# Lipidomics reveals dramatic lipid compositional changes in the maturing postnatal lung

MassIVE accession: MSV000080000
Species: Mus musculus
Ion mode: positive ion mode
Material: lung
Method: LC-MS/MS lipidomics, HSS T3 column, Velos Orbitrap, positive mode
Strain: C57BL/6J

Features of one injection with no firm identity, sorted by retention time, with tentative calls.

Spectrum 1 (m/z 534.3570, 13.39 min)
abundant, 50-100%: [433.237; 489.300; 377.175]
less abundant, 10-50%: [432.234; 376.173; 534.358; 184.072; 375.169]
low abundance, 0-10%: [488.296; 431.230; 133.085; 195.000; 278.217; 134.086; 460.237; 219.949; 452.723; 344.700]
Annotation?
Mass differences fit C2H7N to 489.300. Formula candidates: C31H52NO4S+ (score 0.17, explains 49%).

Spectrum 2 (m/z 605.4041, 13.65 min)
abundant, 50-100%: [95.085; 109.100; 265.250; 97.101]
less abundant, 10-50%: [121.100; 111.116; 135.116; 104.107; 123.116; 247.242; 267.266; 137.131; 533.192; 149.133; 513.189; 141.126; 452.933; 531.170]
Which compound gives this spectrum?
Small ions: 141.126 C9H17O+, 137.131 C10H17+, 135.116 C10H15+, 123.116 C9H15+, 121.100 C9H13+, 111.116 C8H15+, 109.100 C8H13+, 104.107 C5H14NO+, 97.101 C7H13+, 95.085 C7H11+. Commonly read as 104.107 (choline), though other structures fit.

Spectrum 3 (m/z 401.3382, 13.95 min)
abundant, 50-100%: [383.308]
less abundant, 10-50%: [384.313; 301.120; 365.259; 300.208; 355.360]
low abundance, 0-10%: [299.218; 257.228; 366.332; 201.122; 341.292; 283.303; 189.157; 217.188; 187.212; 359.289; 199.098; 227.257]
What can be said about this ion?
Composition C27H45O2+; not identified further. This scan alone may not settle the call. Much of the strong signal is not assigned to this ion.

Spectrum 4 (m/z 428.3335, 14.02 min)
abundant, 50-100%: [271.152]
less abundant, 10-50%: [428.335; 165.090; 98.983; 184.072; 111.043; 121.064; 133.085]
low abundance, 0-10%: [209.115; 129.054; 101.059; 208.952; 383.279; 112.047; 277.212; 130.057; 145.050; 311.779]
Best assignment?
C24H46NO5+; most likely C24H42O5 as [M+NH4]+. No structure assigned. This scan alone may not settle the call. Confidence 0.89.
Ranked candidates for C24H42O5 [M+NH4]+: CCOCCOCCOCCOCCOc1ccc(C(C)(C)CC(C)(C)C)cc1, p=0.30 | not listed, p=0.70
Peak assignments: m/z 101.059 C5H9O2+ | m/z 111.043 C6H7O2+ | m/z 121.064 C8H9O+ | m/z 129.054 C6H9O3+ | m/z 165.090 C10H13O2+ | m/z 184.072 C9H12O4+• | m/z 209.115 C12H17O3+ | m/z 271.152 C14H23O5+ | m/z 428.335 precursor

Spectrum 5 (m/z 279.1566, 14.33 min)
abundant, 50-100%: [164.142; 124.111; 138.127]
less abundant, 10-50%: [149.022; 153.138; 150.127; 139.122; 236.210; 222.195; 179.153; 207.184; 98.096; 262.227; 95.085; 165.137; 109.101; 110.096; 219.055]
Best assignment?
Best ion formula, uncertain: C16H23O4+.

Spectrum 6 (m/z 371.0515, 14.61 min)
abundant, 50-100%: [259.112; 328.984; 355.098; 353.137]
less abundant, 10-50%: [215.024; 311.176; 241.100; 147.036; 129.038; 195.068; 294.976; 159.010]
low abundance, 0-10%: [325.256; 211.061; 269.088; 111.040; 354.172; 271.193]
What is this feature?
Reads as metal adduct ion. This scan alone may not settle the call. Confidence 0.76.

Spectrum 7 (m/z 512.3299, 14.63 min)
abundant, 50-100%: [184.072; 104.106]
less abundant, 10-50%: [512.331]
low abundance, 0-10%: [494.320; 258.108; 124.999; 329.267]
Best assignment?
A weak lead: LPC 16:0;O, C24H50NO8P, [M+H]+. Confidence 0.99.
Peak assignments: m/z 104.106 C5H14NO+ | m/z 184.072 C5H15NO4P+ | m/z 494.320 C24H49NO7P+ loss of H2O | m/z 512.331 precursor

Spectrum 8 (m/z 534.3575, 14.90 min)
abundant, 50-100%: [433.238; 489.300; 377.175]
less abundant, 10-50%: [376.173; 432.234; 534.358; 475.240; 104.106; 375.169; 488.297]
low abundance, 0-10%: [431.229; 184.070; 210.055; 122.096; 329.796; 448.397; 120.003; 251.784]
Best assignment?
Mass differences fit C2H7N to 489.300. Small ions: 104.106 C5H14NO+.

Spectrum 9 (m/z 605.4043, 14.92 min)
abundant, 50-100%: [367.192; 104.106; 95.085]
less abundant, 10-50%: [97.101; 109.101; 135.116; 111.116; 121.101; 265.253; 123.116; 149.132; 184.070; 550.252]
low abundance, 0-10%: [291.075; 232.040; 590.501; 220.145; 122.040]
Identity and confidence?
Small ions: 149.132 C11H17+, 135.116 C10H15+, 123.116 C9H15+, 121.101 C9H13+, 111.116 C8H15+, 109.101 C8H13+, 104.106 C5H14NO+, 97.101 C7H13+, 95.085 C7H11+. Commonly read as 104.106 (choline), though other structures fit.

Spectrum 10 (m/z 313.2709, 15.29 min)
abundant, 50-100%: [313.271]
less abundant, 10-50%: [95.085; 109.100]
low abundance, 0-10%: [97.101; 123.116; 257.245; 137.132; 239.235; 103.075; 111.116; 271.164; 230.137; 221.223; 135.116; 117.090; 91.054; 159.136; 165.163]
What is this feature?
Likely the lipid MG 16:0 (C19H38O4, [M+H-H2O]+). Confidence 0.73.
Peak assignments: m/z 95.085 C7H11+ | m/z 97.101 C7H13+ | m/z 103.075 C5H11O2+ | m/z 109.100 C8H13+ | m/z 111.116 C8H15+ | m/z 123.116 C9H15+ | m/z 137.132 C10H17+ | m/z 239.235 C16H31O+ loss of C3H6O2 | m/z 257.245 C16H33O2+ loss of C3H4O | m/z 313.271 precursor

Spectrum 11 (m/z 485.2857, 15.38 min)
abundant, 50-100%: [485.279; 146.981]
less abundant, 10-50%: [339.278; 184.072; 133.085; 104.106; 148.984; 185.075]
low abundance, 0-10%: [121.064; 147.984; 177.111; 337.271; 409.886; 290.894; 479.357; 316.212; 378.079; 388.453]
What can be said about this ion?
Small ions: 133.085 C6H13O3+, 104.106 C5H14NO+. Commonly read as 133.085 (polyethylene glycol unit), 104.106 (choline), though other structures fit.

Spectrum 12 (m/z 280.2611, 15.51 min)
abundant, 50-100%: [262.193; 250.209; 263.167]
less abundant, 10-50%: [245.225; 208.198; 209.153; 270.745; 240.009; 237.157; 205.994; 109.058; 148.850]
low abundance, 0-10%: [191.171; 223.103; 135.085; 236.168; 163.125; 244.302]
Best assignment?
Best ion formula, uncertain: C18H34NO+. Much of the strong signal is not assigned to this ion.

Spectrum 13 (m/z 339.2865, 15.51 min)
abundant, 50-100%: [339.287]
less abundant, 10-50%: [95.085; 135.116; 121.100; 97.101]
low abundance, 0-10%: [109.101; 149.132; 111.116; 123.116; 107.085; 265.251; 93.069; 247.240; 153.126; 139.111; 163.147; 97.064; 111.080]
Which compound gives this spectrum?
C21H39O3+; most likely C21H40O4 as [M+H-H2O]+. No structure assigned. Confidence 0.84.
Peak assignments: m/z 93.069 C7H9+ | m/z 95.085 C7H11+ | m/z 97.064 C6H9O+ | m/z 97.101 C7H13+ | m/z 107.085 C8H11+ | m/z 109.101 C8H13+ | m/z 111.080 C7H11O+ | m/z 111.116 C8H15+ | m/z 121.100 C9H13+ | m/z 123.116 C9H15+ | m/z 135.116 C10H15+ | m/z 139.111 C9H15O+ | m/z 149.132 C11H17+ | m/z 153.126 C10H17O+ | m/z 163.147 C12H19+ | m/z 247.240 C18H31+ loss of C3H8O3 | m/z 265.251 C18H33O+ loss of C3H6O2 | m/z 339.287 precursor

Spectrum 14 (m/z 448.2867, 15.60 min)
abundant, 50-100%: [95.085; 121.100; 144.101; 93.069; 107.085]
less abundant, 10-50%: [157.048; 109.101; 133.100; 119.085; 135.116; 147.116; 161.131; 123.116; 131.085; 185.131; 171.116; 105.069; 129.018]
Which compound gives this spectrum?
Best ion formula, uncertain: C22H42NO8+. Confidence 0.54.
Peak assignments: m/z 93.069 C7H9+ | m/z 95.085 C7H11+ | m/z 105.069 C8H9+ | m/z 107.085 C8H11+ | m/z 109.101 C8H13+ | m/z 119.085 C9H11+ | m/z 121.100 C9H13+ | m/z 123.116 C9H15+ | m/z 129.018 C5H5O4+ | m/z 131.085 C10H11+ | m/z 133.100 C10H13+ | m/z 135.116 C10H15+ | m/z 144.101 C7H14NO2+ | m/z 147.116 C11H15+ | m/z 157.048 C7H9O4+ | m/z 161.131 C12H17+ | m/z 171.116 C13H15+ | m/z 185.131 C14H17+

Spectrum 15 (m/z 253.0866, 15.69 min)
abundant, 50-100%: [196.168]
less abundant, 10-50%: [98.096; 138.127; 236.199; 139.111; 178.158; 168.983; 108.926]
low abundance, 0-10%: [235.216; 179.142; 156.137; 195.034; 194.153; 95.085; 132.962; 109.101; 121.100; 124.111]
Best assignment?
Small ions: 139.111 C9H15O+.

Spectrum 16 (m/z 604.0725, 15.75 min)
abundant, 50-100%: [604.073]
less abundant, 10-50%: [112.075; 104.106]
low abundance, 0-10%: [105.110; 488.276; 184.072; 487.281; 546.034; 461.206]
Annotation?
Small ions: 112.075 C6H10NO+, 104.106 C5H14NO+. Commonly read as 104.106 (choline), though other structures fit. Formula candidates: C22H22NO19+ (score 0.55, explains 75%).

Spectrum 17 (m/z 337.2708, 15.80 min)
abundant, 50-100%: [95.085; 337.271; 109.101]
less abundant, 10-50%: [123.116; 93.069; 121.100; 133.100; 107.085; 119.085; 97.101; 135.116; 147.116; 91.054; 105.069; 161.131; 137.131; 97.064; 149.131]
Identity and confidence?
Likely the lipid MG 18:2 (C21H38O4, [M+H-H2O]+). Confidence 0.72.
Peak assignments: m/z 91.054 C7H7+ | m/z 93.069 C7H9+ | m/z 95.085 C7H11+ | m/z 97.064 C6H9O+ | m/z 97.101 C7H13+ | m/z 105.069 C8H9+ | m/z 107.085 C8H11+ | m/z 109.101 C8H13+ | m/z 119.085 C9H11+ | m/z 121.100 C9H13+ | m/z 123.116 C9H15+ | m/z 133.100 C10H13+ | m/z 135.116 C10H15+ | m/z 137.131 C10H17+ | m/z 147.116 C11H15+ | m/z 149.131 C11H17+ | m/z 161.131 C12H17+ | m/z 337.271 precursor

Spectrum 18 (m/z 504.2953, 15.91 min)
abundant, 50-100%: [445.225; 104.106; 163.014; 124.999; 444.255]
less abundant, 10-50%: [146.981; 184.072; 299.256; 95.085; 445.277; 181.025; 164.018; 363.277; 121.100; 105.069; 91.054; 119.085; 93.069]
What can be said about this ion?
Mass differences fit C2H8NO4P to 363.277. Small ions: 121.100 C9H13+, 119.085 C9H11+, 105.069 C8H9+, 104.106 C5H14NO+, 95.085 C7H11+, 93.069 C7H9+, 91.054 C7H7+. Commonly read as 104.106 (choline), 91.054 (benzyl or tropylium), though other structures fit.

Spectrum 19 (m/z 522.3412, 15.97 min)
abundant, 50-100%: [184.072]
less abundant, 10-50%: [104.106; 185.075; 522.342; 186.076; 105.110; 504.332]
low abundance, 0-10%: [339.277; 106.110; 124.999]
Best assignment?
Mass differences fit H2O to 504.332. Small ions: 104.106 C5H14NO+. Commonly read as 104.106 (choline), though other structures fit.

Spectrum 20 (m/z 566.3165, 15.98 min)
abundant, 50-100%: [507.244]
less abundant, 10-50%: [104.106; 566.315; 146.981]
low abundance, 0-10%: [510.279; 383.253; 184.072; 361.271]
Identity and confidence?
Likely the lipid LPC 20:4 (C28H50NO7P, [M+Na]+). Confidence 0.88.
Peak assignments: m/z 104.106 C5H14NO+ | m/z 146.981 C2H5NaO4P+ | m/z 507.244 C25H41NaO7P+ loss of C3H9N | m/z 566.315 precursor

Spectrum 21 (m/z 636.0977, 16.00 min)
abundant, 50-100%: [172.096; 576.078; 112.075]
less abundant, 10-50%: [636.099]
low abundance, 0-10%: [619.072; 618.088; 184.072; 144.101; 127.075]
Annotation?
Mass differences fit C2H4O2 to 576.078. Formula candidates: C23H26NO20+ (score 0.70, explains 100%); C16H31NO23P+ (score 0.12, explains 100%). Under C23H26NO20+: fragments: 619.072 C23H23O20+, 618.088 C23H24NO19+, 576.078 C21H22NO18+, 172.096 C8H14NO3+, 112.075 C6H10NO+.

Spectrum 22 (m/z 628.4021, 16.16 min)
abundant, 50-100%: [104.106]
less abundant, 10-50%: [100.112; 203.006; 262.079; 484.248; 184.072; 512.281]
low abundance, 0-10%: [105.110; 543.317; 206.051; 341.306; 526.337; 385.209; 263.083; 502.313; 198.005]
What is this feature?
Small ions: 104.106 C5H14NO+, 100.112 C6H14N+. Commonly read as 104.106 (choline), though other structures fit.

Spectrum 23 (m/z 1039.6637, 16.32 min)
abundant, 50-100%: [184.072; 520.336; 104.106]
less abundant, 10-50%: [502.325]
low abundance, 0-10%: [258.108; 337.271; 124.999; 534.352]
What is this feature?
Best ion formula, uncertain: C52H101N2O14P2+. Likely class: Glycerophospholipids. Confidence 0.84.
Peak assignments: m/z 104.106 C5H14NO+ | m/z 184.072 C5H15NO4P+ | m/z 502.325 C26H49NO6P+

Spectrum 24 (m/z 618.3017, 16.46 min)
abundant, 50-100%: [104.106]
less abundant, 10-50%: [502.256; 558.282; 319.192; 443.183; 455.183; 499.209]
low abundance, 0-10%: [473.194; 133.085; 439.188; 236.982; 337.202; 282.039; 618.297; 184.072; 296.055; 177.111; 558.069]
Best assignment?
Mass differences fit C2H4O2 to 558.282. Small ions: 133.085 C6H13O3+, 104.106 C5H14NO+. Commonly read as 104.106 (choline), though other structures fit.

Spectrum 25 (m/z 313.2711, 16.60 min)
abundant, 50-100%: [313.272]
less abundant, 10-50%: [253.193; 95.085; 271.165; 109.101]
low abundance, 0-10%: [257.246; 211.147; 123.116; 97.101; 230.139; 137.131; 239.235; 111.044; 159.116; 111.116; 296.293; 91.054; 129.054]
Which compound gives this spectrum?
Best ion formula, uncertain: C19H37O3+.
